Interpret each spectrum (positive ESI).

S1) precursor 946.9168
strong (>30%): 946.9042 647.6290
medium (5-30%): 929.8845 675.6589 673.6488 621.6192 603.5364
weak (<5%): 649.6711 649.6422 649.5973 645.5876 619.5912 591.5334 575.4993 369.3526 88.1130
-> Ion formula probably C61H120NO5+. This ion alone may not settle the call. tR 11.8 min.

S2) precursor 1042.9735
strong (>30%): 1042.9773 [precursor] 743.6942 [C49H91O4+]
medium (5-30%): 715.6613 [C47H87O4+] 631.5675 [C41H75O4+] 603.5365 [C39H71O4+]
weak (<5%): 1025.9507 [C67H125O6+] 771.7278 769.7101 741.6782 717.6757 [C47H89O4+] 689.6423 [C45H85O4+] 687.6302 [C45H83O4+] 659.5994 [C43H79O4+] 657.5840 629.5471 [C41H73O4+]
-> Ion formula probably C67H128NO6+. tR 11.8 min.

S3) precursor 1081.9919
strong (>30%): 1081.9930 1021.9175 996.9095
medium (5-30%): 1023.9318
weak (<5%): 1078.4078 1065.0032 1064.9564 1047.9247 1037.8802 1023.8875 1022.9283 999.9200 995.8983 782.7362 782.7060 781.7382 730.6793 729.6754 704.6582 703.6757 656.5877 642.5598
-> Ion formula probably C70H130NO6+. The selected precursor is its M+1 isotope peak. (p = 0.73). tR 11.8 min.

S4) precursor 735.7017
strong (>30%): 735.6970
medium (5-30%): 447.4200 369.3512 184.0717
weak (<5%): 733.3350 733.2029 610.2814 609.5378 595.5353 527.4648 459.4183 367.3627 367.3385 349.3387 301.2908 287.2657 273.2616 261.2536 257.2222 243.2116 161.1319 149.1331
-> Fragments with one fitting formula: 161.1319 C12H17+, 149.1331 C11H17+. No formula scored well. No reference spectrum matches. tR 11.9 min.

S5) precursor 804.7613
strong (>30%): 804.7589 [precursor] 369.3503 [C27H45+]
medium (5-30%): 787.7308 [C55H95O2+] 414.2686 413.2666
-> Tentatively the lipid CE 28:3 (C55H94O2, [M+NH4]+). This scan alone may not settle the call. (p = 0.60). tR 12.0 min.

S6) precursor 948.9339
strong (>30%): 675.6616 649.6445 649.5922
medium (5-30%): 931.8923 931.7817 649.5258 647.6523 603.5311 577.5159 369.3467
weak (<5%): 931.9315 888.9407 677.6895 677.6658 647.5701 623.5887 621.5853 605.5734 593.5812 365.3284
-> Ion formula probably C61H122NO5+. tR 12.1 min.

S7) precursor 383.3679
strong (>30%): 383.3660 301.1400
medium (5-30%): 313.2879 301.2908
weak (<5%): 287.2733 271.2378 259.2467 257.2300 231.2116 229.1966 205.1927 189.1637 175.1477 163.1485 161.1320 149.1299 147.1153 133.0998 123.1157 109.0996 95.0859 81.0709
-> Fragments with one fitting formula: 163.1485 C12H19+, 161.1320 C12H17+, 95.0859 C7H11+. No formula scored well. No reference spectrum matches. tR 12.2 min.

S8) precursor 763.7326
strong (>30%): 763.7307 [precursor]
medium (5-30%): 475.4515 [C32H59O2+] 369.3531 [C27H45+]
weak (<5%): 761.3176 705.5257 622.5085 595.5504 487.4485 [C33H59O2+] 461.4330 395.3863 [C26H51O2+] 377.3747 301.2888 [C22H37+] 287.2825 273.2542 259.2385 243.2056 219.2092 217.1946 185.0780 184.0720 149.1332 147.1155
-> Probably CE 26:1, C53H94O2, as [M+H]+. (p = 0.80). tR 12.4 min.

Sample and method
Organism: Homo sapiens
Run details: material: cells; method: positive mode QTOF; genotype: TM6SF2 wild type overexpression; treatment: BSA-oleic acid; strain: HuH-7_Lok; medium: delipidated serum DMEM; dose: 200 uM; time: 24 hours
Dataset: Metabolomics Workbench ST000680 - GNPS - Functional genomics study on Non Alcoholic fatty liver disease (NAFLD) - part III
